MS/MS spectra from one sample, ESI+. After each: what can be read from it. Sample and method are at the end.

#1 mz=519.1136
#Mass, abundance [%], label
153.018, 4, C7H5O4+
271.060, 100, C15H11O5+
272.063, 2, 
519.113, 2, C24H23O13+ (precursor)
What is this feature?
[M+H]+ of C24H22O13; probably O=C(O)CC(=O)OCC1OC(Oc2cc(O)c3c(=O)cc(-c4ccc(O)cc4)oc3c2)C(O)C(O)C1O or a near isomer. Collision energy 27.5.

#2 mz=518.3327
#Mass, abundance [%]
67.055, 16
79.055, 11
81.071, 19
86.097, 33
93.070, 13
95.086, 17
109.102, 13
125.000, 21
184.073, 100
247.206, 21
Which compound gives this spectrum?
Fragments with one fitting formula: 109.102 C8H13+, 95.086 C7H11+, 93.070 C7H9+, 86.097 C5H12N+. Collision energy 27.5.

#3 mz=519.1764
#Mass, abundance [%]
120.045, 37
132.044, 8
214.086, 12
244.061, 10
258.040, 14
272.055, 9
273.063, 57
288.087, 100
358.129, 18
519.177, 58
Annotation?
Candidate ion formulas, none certain: C28H27N2O8+ 0.47. Collision energy 27.5.

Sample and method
Species named by the depositors: Citrus trifoliata
MS platform: Q Exactive
Data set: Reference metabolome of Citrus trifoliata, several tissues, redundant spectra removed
